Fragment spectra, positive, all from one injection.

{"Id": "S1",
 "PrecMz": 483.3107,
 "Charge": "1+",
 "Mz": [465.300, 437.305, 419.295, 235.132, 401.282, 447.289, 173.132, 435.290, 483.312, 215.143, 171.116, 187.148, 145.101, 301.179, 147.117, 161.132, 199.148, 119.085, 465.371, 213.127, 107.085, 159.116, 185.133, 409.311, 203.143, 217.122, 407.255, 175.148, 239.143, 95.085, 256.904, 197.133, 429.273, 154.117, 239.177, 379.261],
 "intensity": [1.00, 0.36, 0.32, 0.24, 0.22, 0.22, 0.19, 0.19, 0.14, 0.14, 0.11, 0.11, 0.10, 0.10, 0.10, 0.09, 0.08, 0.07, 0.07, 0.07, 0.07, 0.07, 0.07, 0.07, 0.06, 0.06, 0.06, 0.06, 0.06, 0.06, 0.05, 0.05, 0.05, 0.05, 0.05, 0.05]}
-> Ion formula C30H43O5+; adduct and structure open. RT 629 s.

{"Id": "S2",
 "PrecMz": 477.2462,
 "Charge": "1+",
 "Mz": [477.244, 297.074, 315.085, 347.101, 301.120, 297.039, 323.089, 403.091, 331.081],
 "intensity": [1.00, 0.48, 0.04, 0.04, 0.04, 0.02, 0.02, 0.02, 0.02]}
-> Ion formula probably C24H38NaO8+. Another ion of the same compound would help confirm this. RT 626 s.

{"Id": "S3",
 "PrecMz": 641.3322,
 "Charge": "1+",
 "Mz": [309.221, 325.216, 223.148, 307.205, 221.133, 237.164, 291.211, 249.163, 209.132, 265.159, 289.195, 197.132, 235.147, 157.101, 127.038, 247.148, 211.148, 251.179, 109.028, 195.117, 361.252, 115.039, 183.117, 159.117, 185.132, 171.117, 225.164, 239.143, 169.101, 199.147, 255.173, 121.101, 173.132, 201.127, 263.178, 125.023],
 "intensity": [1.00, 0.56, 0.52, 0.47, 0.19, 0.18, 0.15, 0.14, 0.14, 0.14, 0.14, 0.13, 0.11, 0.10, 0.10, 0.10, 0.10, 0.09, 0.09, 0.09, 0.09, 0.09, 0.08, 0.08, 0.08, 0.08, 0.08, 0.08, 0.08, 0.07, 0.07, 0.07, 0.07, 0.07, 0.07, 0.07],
 "label": ["C22H29O+", "", "C17H19+", "C22H27O+", "C17H17+", "C18H21+", "", "C19H21+", "C16H17+", "", "C22H25+", "C15H17+", "C18H19+", "C12H13+", "C6H7O3+", "", "C16H19+", "C19H23+", "C6H5O2+", "C15H15+", "C26H33O+", "C5H7O3+", "C14H15+", "C12H15+", "C14H17+", "C13H15+", "C17H21+", "C17H19O+", "C13H13+", "C15H19+", "C18H23O+", "C9H13+", "C13H17+", "C14H17O+", "C20H23+", "C6H5O3+"]}
-> Ion formula probably C36H49O10+. RT 638 s.

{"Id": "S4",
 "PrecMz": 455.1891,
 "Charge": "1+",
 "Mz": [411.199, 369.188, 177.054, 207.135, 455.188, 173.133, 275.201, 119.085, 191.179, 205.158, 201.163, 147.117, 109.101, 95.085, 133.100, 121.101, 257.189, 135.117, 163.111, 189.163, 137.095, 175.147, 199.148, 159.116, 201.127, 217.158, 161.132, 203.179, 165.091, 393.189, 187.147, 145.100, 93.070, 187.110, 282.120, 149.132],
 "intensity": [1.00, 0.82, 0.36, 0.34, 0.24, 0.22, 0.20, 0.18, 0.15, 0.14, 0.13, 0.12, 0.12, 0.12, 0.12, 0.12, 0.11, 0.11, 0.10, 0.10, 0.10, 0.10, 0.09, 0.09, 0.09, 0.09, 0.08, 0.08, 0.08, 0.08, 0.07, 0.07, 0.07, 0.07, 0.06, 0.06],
 "label": ["", "C19H29O7+ (loss of CH3NaO3)", "C10H9O3+", "C11H20NaO2+", "C20H32NaO10+ (precursor)", "C13H17+", "", "C9H11+", "C14H23+", "C14H21O+", "C15H21+", "C11H15+", "C8H13+", "C7H11+", "C10H13+", "C9H13+", "C18H25O+", "C10H15+", "C11H15O+", "C14H21+", "C9H13O+", "C13H19+", "C15H19+", "C12H15+", "C14H17O+", "C15H21O+", "C12H17+", "C15H23+", "C10H13O2+", "", "C14H19+", "C11H13+", "C7H9+", "C11H16NaO+", "", "C11H17+"]}
-> Likely formula C20H32O10 ([M+Na]+, ion C20H32NaO10+). This scan alone may not settle the call. RT 624 s.

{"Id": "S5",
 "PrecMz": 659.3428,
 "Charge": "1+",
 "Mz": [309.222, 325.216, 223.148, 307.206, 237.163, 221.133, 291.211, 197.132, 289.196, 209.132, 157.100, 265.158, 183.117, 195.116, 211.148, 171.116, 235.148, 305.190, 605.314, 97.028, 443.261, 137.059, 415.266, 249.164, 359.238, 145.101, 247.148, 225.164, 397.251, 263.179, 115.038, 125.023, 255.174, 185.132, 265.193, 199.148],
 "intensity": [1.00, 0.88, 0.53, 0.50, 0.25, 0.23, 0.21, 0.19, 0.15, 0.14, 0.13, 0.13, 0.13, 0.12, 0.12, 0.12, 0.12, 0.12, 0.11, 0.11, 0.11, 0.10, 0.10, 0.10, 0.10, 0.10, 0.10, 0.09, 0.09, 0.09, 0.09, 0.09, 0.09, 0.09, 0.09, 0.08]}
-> Ion formula probably C36H51O11+. RT 638 s.

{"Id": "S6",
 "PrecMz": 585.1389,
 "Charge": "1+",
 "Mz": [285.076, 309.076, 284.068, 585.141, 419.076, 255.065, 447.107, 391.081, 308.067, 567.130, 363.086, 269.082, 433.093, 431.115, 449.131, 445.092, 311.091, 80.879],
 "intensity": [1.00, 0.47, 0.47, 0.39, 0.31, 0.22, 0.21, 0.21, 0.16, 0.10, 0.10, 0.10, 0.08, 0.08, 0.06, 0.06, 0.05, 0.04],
 "label": ["C16H13O5+", "C18H13O5+", "C16H12O5+•", "C32H25O11+ (precursor)", "", "C15H11O4+", "C25H19O8+", "", "C18H12O5+•", "", "C21H15O6+", "", "", "", "", "", "C18H15O5+", ""]}
-> Ion formula probably C32H25O11+. Another ion of the same compound would help confirm this. RT 625 s.

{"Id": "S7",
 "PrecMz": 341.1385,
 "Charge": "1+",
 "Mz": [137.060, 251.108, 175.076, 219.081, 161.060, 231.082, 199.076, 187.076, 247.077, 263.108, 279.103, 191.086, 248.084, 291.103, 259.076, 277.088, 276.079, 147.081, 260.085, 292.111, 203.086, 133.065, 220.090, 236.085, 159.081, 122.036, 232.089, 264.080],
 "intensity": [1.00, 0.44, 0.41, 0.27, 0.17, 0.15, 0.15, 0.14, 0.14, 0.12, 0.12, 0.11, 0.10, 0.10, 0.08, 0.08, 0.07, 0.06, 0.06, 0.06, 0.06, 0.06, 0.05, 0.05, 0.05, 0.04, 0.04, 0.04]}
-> Ion formula probably C20H21O5+. This spectrum alone may not be enough to confirm it. RT 638 s.

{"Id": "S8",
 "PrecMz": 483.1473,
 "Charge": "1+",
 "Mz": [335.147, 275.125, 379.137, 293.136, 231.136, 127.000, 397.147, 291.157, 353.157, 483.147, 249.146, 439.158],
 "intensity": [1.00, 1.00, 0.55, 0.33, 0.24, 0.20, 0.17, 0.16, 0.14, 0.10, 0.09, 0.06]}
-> Likely formula C20H28O12 ([M+Na]+, ion C20H28NaO12+). RT 635 s.

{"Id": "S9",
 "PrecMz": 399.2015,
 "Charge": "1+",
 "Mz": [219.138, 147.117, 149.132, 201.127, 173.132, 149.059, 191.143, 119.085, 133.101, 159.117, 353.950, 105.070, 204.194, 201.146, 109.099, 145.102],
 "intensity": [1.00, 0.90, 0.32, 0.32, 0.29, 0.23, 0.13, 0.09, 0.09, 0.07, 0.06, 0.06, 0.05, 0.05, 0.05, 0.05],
 "label": ["C14H19O2+", "C11H15+", "C11H17+", "C14H17O+", "C13H17+", "C9H9O2+", "C13H19O+", "C9H11+", "C10H13+", "C12H15+", "", "C8H9+", "", "", "", ""]}
-> [M+H]+ of C20H30O8; a weak lead is Ptaquiloside, CC1=CC2(OC3OC(CO)C(O)C(O)C3O)CC(C)C(=O)C2C(C)(O)C12CC2 or something close to it. RT 627 s.
Candidates for C20H30O8 [M+H]+, with the chance of each: Ptaquiloside, CC1=CC2(OC3OC(CO)C(O)C(O)C3O)CC(C)C(=O)C2C(C)(O)C12CC2: 13% | other: 87%

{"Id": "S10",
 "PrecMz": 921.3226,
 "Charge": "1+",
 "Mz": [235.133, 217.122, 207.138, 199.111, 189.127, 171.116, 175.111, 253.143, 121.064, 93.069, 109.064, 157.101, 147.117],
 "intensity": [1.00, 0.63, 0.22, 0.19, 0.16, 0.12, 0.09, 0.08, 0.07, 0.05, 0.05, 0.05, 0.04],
 "label": ["C14H19O3+", "C14H17O2+", "C13H19O2+", "C14H15O+", "C13H17O+", "C13H15+", "C12H15O+", "C14H21O4+", "C8H9O+", "C7H9+", "C7H9O+", "C12H13+", "C11H15+"]}
-> Ion formula probably C40H57O24+. Another ion of the same compound would help confirm this. RT 633 s.

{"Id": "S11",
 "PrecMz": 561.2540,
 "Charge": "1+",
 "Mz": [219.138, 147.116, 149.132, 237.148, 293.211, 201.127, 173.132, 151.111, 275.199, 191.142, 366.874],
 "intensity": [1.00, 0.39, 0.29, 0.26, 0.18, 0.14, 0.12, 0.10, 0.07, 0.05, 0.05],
 "label": ["C14H19O2+", "C11H15+", "C11H17+", "C14H21O3+", "C18H29O3+", "C14H17O+", "C13H17+", "C10H15O+", "", "C13H19O+", ""]}
-> Ion formula probably C26H41O13+. RT 627 s.

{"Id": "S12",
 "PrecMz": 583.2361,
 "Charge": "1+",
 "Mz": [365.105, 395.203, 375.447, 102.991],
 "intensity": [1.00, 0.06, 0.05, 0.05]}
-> Ion formula probably C26H40NaO13+. RT 631 s.

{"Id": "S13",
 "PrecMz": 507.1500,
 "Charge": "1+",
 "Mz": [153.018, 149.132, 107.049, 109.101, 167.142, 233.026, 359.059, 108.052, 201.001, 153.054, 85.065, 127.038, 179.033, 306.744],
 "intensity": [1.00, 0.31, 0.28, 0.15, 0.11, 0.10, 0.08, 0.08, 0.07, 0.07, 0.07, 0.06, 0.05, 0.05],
 "label": ["C7H5O4+", "C11H17+", "C7H7O+", "C8H13+", "C11H19O+", "", "C14H15O11+", "", "C7H5O7+", "C8H9O3+", "C5H9O+", "C6H7O3+", "C9H7O4+", ""]}
-> Ion formula probably C24H27O12+. RT 638 s.

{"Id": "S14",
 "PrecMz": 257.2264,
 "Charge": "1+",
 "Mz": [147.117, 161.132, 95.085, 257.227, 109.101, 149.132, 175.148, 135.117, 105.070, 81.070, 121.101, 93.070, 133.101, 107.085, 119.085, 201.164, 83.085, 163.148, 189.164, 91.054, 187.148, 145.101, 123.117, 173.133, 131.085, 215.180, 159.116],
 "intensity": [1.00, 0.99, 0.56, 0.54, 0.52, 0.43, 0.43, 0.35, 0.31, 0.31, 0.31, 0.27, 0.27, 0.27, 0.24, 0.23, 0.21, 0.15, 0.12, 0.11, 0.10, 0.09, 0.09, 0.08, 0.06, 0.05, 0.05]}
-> Losses from the precursor: C4H8 to 201.164, C5H8 to 189.164. Ranked ion formulas (unconfirmed): C19H29+ 0.84. Assuming C19H29+: peaks explained: 215.180 C16H23+, 201.164 C15H21+, 187.148 C14H19+, 175.148 C13H19+, 173.133 C13H17+, 163.148 C12H19+, 161.132 C12H17+, 159.116 C12H15+, 149.132 C11H17+, 147.117 C11H15+, 145.101 C11H13+, 135.117 C10H15+, 133.101 C10H13+, 131.085 C10H11+, 123.117 C9H15+, 121.101 C9H13+, 119.085 C9H11+, 109.101 C8H13+, 107.085 C8H11+, 105.070 C8H9+, 95.085 C7H11+, 93.070 C7H9+, 91.054 C7H7+, 83.085 C6H11+, 81.070 C6H9+. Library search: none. RT 622 s.

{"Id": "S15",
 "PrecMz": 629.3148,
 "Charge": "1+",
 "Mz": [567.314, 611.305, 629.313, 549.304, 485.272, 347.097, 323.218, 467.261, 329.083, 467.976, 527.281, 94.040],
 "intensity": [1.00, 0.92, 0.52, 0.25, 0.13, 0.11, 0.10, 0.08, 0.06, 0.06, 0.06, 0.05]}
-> Likely formula C29H50O13 ([M+Na]+, ion C29H50NaO13+). RT 638 s.

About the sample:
Species: Sorghum bicolor
Instrument: Orbitrap Fusion
Study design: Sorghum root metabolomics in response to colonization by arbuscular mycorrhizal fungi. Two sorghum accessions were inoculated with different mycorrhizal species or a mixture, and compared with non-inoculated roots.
This injection: material: root; method: HSS T3 reversed-phase LC, positive ESI, Orbitrap Fusion; strain: accession PI29
Title: Sorghum Root Metabolomics
Tags: Sorghum, root, plant
